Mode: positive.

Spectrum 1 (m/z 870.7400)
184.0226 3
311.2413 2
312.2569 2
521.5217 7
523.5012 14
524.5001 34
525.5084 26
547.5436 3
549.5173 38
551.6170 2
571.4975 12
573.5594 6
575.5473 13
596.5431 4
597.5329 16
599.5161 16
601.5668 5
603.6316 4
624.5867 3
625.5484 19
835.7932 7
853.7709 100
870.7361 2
Ion formula C55H98NO6+; adduct and structure open. What was isolated is the M+2 isotope of that ion. RT 65.6 min.

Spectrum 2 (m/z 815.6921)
184.0146 100 C7H7NO3P+
185.0018 3
629.6254 3
630.5940 21 C38H81NO3P+
756.5158 6
757.5504 11
797.7208 21
798.7057 3
799.6833 4
Tentative composition C47H96N2O6P+. This scan alone may not settle the call. Confidence 0.77. RT 65.6 min.

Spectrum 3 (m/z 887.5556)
269.2000 2
282.9251 45
341.2848 5
343.2984 2
603.4548 2
605.6168 24 C41H81O2+
627.5515 100 C38H75O6+
628.5406 2
645.5833 5
746.7734 2
869.8690 7
870.7303 7
C45H85NaO13P+; most likely C45H85O13P as [M+Na]+. No structure assigned. This scan alone may not settle the call. Confidence 0.93. RT 65.8 min.

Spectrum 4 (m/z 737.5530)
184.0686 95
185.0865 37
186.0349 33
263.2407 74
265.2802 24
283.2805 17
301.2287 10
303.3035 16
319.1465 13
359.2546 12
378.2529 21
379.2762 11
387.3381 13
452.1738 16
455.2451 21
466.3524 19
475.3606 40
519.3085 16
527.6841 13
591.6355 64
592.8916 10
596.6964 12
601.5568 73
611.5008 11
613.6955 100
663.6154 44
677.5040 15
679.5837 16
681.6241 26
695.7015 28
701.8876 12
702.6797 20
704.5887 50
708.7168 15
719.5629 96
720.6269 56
Tentative composition C42H78N2O6P+. Much of the strong signal is not assigned to this ion. RT 65.8 min.

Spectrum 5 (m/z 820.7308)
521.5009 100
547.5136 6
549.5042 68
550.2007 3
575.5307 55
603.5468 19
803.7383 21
Ion formula C51H98NO6+; adduct and structure open. This scan alone may not settle the call. RT 65.8 min.

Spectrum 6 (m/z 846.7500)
524.5256 3
547.5029 63 C36H67O3+
548.2089 2
573.5555 2
575.5209 100 C34H71O6+
576.2002 4
577.5633 3
603.5699 6 C40H75O3+
829.7845 23
Tentative composition C53H100NO6+. RT 65.9 min.

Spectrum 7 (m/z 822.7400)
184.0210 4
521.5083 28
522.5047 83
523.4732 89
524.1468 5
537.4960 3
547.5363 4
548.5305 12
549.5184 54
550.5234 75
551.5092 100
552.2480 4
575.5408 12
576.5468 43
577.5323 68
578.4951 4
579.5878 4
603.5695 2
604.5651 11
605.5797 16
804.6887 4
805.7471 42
Tentative composition C51H98NO6+. What was isolated is the M+2 isotope of that ion. RT 66.0 min.

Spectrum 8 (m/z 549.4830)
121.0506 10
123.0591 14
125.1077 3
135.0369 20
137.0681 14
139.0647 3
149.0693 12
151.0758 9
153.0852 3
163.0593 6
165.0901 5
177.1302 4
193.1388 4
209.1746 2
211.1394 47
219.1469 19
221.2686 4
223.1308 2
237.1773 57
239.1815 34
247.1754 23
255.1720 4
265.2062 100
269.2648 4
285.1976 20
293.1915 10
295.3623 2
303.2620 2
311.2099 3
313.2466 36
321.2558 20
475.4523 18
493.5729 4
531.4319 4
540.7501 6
Tentative composition C35H65O4+. This scan alone may not settle the call. RT 66.1 min.

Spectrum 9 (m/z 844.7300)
184.0208 13
269.2223 4
287.1882 8
313.2113 2
505.2510 2
523.4922 100
543.4604 2
545.5289 2
551.5013 3
571.4772 21
573.5027 2
575.5286 2
577.5425 27
599.5143 15
627.6343 3
659.6529 9
785.6583 2
809.7322 3
826.6618 4
827.7272 47 C53H97NO5+•
Ion formula C53H98NO6+; adduct and structure open. This scan alone may not settle the call. Confidence 0.97. RT 66.1 min.

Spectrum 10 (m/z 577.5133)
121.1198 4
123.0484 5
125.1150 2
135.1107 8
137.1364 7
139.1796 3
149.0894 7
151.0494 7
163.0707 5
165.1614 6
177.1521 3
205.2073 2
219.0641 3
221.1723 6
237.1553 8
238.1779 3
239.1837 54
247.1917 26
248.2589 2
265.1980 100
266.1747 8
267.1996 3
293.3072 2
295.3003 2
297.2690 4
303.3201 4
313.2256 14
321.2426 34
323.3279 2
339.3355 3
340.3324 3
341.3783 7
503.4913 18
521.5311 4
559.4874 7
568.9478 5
Tentative composition C37H69O4+. This scan alone may not settle the call. RT 66.3 min.

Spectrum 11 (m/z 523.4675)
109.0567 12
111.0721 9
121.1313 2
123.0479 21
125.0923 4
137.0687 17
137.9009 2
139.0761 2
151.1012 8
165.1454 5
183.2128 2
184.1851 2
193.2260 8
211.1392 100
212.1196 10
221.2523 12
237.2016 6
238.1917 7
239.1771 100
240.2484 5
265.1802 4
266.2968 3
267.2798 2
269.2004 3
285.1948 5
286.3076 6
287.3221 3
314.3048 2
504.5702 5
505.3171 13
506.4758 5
Ion formula C33H63O4+; adduct and structure open. This scan alone may not settle the call. RT 66.3 min.

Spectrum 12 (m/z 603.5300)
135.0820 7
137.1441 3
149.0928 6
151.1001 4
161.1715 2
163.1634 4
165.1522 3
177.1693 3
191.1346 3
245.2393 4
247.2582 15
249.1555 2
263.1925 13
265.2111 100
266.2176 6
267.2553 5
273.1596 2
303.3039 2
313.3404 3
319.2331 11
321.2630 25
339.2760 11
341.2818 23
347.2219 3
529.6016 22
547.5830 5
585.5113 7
Tentative composition C39H71O4+. This scan alone may not settle the call. Much of the strong signal is not assigned to this ion. RT 66.6 min.

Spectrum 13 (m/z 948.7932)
293.1627 2
311.1854 4
339.2279 3
601.5159 2
603.5631 100 C40H75O3+
649.5291 26
913.8478 2
931.7761 31
Tentative composition C61H106NO6+. RT 66.7 min.

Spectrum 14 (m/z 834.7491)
184.0158 3
521.4794 7
535.5045 100 C35H67O3+
537.5469 3
547.5009 3
549.5164 77
561.5235 18 C37H69O3+
563.5286 49
564.1602 2
575.5362 24 C38H71O3+
577.5017 4
589.5341 59 C35H73O6+
590.1491 3
603.5643 7 C40H75O3+
617.6641 2
817.7494 28 C52H99NO5+•
Tentative composition C52H100NO6+. This scan alone may not settle the call. Confidence 0.69. RT 66.7 min.

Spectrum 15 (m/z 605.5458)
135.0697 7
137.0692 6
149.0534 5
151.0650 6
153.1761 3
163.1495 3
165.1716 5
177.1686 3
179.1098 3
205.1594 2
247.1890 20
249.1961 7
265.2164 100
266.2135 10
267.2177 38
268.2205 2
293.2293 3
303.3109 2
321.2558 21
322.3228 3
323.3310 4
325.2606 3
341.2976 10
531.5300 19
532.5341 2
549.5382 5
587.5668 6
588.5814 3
Ion formula C39H73O4+; adduct and structure open. This scan alone may not settle the call. RT 66.7 min.

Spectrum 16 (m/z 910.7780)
282.9618 4
287.1414 3
295.2019 2
313.2271 6
563.5157 38 C40H67O+
577.5612 11
589.5544 21
591.6613 2
611.5190 15 C37H71O6+
623.5134 3
625.5261 25
628.6179 2
637.5599 23
639.5338 3
649.5284 4
650.5427 21
651.5409 9
875.7864 5
893.7828 100
894.4537 3
Ion formula C58H104NO6+; adduct and structure open. This scan alone may not settle the call. Confidence 0.95. RT 66.7 min.

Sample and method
Sample origin: Homo sapiens
MS platform: LTQ Orbitrap Velos
Study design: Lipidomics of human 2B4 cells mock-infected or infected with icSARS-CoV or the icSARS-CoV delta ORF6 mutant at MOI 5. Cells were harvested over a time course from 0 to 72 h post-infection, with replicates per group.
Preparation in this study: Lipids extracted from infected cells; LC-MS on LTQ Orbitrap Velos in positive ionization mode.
Run details: material: cells; strain: 2B4; time: 72 h post-infection; treatment: mock infection; dose: MOI 5; method: lipidomics, positive ionization, LTQ Orbitrap Velos
Project: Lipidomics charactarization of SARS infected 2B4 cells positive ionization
Keywords: proteomics
Accession: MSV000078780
